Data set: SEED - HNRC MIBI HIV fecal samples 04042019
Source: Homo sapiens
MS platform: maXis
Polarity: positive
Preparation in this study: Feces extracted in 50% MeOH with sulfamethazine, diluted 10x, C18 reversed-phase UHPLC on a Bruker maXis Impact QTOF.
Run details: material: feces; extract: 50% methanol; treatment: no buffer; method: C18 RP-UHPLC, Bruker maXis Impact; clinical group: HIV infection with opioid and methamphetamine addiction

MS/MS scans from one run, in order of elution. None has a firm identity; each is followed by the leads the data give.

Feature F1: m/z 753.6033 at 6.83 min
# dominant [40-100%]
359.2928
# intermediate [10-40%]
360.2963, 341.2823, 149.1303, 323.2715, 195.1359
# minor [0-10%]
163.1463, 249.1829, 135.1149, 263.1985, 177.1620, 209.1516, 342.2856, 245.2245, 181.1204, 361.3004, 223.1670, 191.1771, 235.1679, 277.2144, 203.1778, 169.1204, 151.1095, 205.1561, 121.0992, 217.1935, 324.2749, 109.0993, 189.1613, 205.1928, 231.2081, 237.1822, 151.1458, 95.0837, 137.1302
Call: Composition C48H81O6+; not identified further.

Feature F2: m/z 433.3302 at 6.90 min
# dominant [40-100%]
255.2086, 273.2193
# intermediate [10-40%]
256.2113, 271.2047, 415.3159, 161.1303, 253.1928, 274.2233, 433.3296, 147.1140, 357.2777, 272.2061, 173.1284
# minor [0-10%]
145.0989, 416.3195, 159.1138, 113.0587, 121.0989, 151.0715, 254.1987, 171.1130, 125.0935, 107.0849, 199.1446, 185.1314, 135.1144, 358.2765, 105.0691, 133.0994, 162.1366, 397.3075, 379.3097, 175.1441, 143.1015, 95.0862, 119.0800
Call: [M+H]+ of C27H44O4; a weak lead is Gitogenin, CC1CCC2(OC1)OC1CC3C4CCC5CC(O)C(O)CC5(C)C4CCC3(C)C1C2C or something close to it. A better scan would help confirm this. (p = 0.50).
Possible structures for C27H44O4 [M+H]+ (probability): Gitogenin, CC1CCC2(OC1)OC1CC3C4CCC5CC(O)C(O)CC5(C)C4CCC3(C)C1C2C 0.35 | Rockogenin, CC1CCC2(OC1)OC1CC3C4CCC5CC(O)CCC5(C)C4CC(O)C3(C)C1C2C 0.06 | Chlorogenin, CC1CCC2(OC1)OC1CC3C4CC(O)C5CC(O)CCC5(C)C4CCC3(C)C1C2C 0.05 | 5beta-spirostan-1beta,3alpha-diol, CC1CCC2(OC1)OC1CC3C4CCC5CC(O)CC(O)C5(C)C4CCC3(C)C1C2C 0.04 | other 0.50
Peak formulas, by exact mass: m/z 107.0849 C8H11+ | m/z 113.0587 C6H9O2+ | m/z 121.0989 C9H13+ | m/z 145.0989 C11H13+ | m/z 161.1303 C12H17+ | m/z 185.1314 C14H17+ | m/z 199.1446 C15H19+ | m/z 255.2086 C19H27+ | m/z 273.2193 C19H29O+ | m/z 415.3159 C27H43O3+ loss of H2O | m/z 433.3296 C27H45O4+ (precursor)

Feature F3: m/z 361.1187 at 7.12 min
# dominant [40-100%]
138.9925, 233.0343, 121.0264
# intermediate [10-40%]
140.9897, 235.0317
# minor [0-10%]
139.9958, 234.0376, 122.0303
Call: [M+H]+ of C20H21ClO4, probably Fenofibrate, CC(C)OC(=O)C(C)(C)Oc1ccc(C(=O)c2ccc(Cl)cc2)cc1. Class: Benzene and substituted derivatives. (p = 0.86).
Possible structures for C20H21ClO4 [M+H]+ (probability): Fenofibrate, CC(C)OC(=O)C(C)(C)Oc1ccc(C(=O)c2ccc(Cl)cc2)cc1 0.86 | propyl 2-[4-(4-chlorobenzoyl)phenoxy]-2-methylpropanoate, CCCOC(=O)C(C)(C)Oc1ccc(C(=O)c2ccc(Cl)cc2)cc1 0.06 | other 0.08
Peak formulas, by exact mass: m/z 121.0264 C7H5O2+ | m/z 138.9925 C7H4ClO+ from *C(=O)c1ccc(Cl)cc1 | m/z 233.0343 C13H10ClO2+ from *Oc1ccc(C(=O)c2ccc(Cl)cc2)cc1

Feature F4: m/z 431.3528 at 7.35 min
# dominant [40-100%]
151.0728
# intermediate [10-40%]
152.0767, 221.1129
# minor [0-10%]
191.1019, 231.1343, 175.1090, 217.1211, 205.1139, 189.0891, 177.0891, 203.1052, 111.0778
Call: Ion formula probably C28H47O3+. (p = 0.79).
Possible structures for C28H46O3 [M+H]+ (probability): Cc1c(O)cc2c(c1C)OC(C)(C(=O)CCC(C)CCCC(C)CCCC(C)C)CC2 (in silico) 0.08 | Cc1c(O)cc2c(c1C)OC(C)(CCCC(C)CCCC(C)CCCC(C)C)CC2=O 0.05 | Cc1cc(O)c(C=O)c2c1OC(C)(CCCC(C)CCCC(C)CCCC(C)C)CC2 0.04 | Cc1c(O)cc2c(c1C)OC(C)(CCCC(C)CCCC(C)CCCC(C)C=O)CC2 (in silico) 0.03 | other 0.80
Peak formulas, by exact mass: m/z 151.0728 C9H11O2+ | m/z 175.1090 C12H15O+ | m/z 231.1343 C15H19O2+

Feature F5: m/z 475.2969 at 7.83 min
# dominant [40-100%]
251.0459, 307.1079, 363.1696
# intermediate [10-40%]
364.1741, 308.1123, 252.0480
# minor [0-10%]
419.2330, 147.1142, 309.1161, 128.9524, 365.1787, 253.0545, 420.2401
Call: Ion C28H44O4P+, likely [M+H]+ of C28H43O4P; structure open.

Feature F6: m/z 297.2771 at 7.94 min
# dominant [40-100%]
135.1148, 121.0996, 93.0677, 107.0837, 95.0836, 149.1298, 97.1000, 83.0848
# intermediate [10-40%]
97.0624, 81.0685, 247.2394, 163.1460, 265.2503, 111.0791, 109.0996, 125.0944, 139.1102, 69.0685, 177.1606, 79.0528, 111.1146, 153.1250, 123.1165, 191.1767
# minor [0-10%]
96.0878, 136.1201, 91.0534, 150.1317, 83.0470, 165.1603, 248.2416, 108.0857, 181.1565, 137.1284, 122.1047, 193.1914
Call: Ion C19H37O2+, likely [M+H]+ of C19H36O2; structure open. Class: Fatty Acyls. (p = 0.83).
Peak formulas, by exact mass: m/z 69.0685 C5H9+ | m/z 79.0528 C6H7+ | m/z 81.0685 C6H9+ | m/z 83.0848 C6H11+ | m/z 91.0534 C7H7+ | m/z 95.0836 C7H11+ | m/z 97.1000 C7H13+ | m/z 107.0837 C8H11+ | m/z 109.0996 C8H13+ | m/z 111.0791 C7H11O+ | m/z 111.1146 C8H15+ | m/z 121.0996 C9H13+ | m/z 125.0944 C8H13O+ | m/z 135.1148 C10H15+ | m/z 139.1102 C9H15O+ | m/z 149.1298 C11H17+ | m/z 153.1250 C10H17O+ | m/z 163.1460 C12H19+ | m/z 181.1565 C12H21O+ | m/z 247.2394 C18H31+ loss of CH6O2 | m/z 265.2503 C18H33O+ loss of CH4O

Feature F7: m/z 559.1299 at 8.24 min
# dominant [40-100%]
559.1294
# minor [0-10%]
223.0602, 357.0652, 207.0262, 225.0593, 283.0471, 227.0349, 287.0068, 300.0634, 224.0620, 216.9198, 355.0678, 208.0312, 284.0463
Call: Reads as siloxane background ion. A better scan would help confirm this. (p = 0.93)

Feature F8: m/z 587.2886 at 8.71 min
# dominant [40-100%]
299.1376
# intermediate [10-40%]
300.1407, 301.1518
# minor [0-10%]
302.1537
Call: Ion formula probably C33H39N4O6+. Class: Tetrapyrroles and derivatives. (p = 0.73).
Peak formulas, by exact mass: m/z 301.1518 C17H21N2O3+

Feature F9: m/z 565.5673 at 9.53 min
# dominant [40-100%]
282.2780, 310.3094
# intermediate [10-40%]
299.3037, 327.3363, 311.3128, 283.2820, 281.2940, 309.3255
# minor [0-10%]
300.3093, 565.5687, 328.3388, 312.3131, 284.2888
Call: Ion formula probably C36H73N2O2+. The call may need more than this one scan.

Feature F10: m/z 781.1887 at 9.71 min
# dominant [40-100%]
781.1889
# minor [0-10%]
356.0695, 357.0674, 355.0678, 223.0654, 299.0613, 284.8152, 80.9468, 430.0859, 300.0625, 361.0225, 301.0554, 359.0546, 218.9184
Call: Reads as siloxane background ion. (p = 0.95)

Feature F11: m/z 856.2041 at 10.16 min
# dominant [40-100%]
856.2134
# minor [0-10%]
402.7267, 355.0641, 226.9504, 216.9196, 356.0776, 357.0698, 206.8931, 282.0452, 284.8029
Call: Reads as siloxane background ion. A better scan would help confirm this. (p = 0.93)

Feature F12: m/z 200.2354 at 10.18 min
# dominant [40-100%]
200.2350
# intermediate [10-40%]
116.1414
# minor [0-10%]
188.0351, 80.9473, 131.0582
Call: Ion formula probably C13H30N+.

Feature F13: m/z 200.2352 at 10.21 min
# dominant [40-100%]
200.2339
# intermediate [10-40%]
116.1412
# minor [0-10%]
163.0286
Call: Ion formula probably C13H30N+. Class: Organonitrogen compounds. (p = 0.58).
Peak formulas, by exact mass: m/z 116.1412 C7H18N+ loss of C6H12 | m/z 200.2339 C13H30N+ (precursor)

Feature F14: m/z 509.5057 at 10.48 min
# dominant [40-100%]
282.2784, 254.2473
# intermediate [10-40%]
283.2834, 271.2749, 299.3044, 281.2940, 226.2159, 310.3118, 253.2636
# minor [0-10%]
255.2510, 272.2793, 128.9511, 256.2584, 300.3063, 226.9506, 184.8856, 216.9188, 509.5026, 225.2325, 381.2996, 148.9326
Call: Ion formula probably C32H65N2O2+. A better scan would help confirm this.

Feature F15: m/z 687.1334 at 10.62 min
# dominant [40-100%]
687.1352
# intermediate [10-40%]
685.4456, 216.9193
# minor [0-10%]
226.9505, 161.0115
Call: Reads as inorganic or metal-containing ion. A better scan would help confirm this. (p = 0.78)

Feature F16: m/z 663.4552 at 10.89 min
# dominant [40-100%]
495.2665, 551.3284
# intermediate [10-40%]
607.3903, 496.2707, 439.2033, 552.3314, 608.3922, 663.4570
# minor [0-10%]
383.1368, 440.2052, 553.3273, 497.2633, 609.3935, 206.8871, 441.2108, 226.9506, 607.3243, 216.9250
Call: Composition C42H64O4P+; not identified further. A better scan would help confirm this.
